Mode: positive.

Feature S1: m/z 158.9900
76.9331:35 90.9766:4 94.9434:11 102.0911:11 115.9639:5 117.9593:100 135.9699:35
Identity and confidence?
Reads as inorganic or metal-containing ion. (p = 0.80). Elutes at 548 s.

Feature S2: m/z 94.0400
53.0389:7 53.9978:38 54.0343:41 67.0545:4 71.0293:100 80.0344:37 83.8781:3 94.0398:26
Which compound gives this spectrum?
No annotation. Elutes at 523 s.

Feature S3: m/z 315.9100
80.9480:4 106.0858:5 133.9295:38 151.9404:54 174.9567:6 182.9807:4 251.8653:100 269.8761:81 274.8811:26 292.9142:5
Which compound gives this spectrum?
Reads as inorganic or metal-containing ion. (p = 0.80). Elutes at 527 s.

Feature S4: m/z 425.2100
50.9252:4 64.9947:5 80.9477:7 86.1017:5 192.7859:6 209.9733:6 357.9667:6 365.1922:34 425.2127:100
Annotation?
Candidate ion formulas, none certain: C24H30ClN4O+, score 0.14. Elutes at 482 s.

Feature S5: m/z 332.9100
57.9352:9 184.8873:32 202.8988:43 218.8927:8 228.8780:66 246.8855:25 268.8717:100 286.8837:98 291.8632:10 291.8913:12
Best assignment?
Reads as inorganic or metal-containing ion. (p = 0.80). Elutes at 544 s.

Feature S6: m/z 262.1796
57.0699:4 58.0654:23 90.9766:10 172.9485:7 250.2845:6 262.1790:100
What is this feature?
Composition C16H24NO2+; not identified further. (p = 0.93). Elutes at 632 s.
Annotated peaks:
- 57.0699 C4H9+
- 58.0654 C3H8N+
- 262.1790 C16H24NO2+ (precursor)
Chance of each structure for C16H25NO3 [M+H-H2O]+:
- Axomadol, COc1cccc(C2(O)CC(O)CCC2CN(C)C)c1, p=30%
- none of these, p=70%

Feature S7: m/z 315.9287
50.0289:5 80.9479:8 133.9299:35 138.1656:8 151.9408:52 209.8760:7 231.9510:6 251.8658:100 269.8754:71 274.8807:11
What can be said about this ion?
Reads as inorganic or metal-containing ion. (p = 0.80). Elutes at 544 s.

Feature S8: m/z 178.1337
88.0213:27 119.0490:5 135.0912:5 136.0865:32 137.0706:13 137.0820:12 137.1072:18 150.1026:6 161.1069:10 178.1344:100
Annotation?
Best ion formula, uncertain: C10H16N3+. (p = 0.78). Elutes at 620 s.
Annotated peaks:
- 135.0912 C8H11N2+ loss of C2H5N
- 136.0865 C7H10N3+ loss of C3H6
- 137.1072 C8H13N2+ loss of C2H3N
- 150.1026 C8H12N3+ loss of C2H4
- 161.1069 C10H13N2+ loss of NH3
- 178.1344 C10H16N3+ (precursor)

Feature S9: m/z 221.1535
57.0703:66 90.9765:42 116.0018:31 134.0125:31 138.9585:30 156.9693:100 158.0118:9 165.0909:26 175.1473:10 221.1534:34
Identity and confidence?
Ion C14H21O2+, likely [M+H]+ of C14H20O2; structure open. Much of the strong signal is not assigned to this ion. Elutes at 427 s.

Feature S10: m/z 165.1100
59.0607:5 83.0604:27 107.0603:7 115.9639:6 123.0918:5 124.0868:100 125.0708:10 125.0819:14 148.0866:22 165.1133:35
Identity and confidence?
Not annotated. Elutes at 589 s.

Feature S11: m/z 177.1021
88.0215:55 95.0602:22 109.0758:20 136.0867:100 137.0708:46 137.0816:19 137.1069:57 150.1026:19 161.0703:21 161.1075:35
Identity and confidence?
Best ion formula, uncertain: C10H13N2O+. The call may need more than this one scan. Elutes at 692 s.

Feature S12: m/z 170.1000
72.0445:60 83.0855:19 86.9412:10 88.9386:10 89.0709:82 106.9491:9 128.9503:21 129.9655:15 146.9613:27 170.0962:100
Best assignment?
Not annotated. Elutes at 593 s.

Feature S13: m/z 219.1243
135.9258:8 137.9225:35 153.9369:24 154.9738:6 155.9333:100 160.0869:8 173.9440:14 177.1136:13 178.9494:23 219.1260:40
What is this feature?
Best ion formula, uncertain: C11H15N4O+. The call may need more than this one scan. Much of the strong signal is not assigned to this ion. Elutes at 504 s.

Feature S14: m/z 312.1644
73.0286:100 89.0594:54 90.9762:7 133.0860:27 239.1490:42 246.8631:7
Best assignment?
Ion C12H26NO8+, likely [M+NH4]+ of C12H22O8; structure open. Class: Carboxylic acids and derivatives. (p = 0.74). Elutes at 595 s.
Annotated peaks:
- 73.0286 C3H5O2+
- 89.0594 C4H9O2+
- 133.0860 C6H13O3+
- 239.1490 C10H23O6+ loss of C2H3NO2
Chance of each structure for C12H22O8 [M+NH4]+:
- O=COCCOCCOCCOCCOCCOC=O (in silico), p=18%
- none of these, p=82%

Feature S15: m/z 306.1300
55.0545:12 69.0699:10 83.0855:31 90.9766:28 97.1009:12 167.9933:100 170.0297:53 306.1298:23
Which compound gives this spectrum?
Candidate ion formulas, none certain: C12H24N3O2S2+, score 0.08. Elutes at 705 s.

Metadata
Source given for the study: food fermentation metagenome
Instrument: Q Exactive
Study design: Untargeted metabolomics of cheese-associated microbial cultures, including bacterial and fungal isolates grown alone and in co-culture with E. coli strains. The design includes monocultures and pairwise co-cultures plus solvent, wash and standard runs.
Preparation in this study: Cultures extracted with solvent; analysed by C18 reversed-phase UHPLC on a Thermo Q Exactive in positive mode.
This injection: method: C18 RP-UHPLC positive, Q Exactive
Project: cheese cultures - Jan 2018
MassIVE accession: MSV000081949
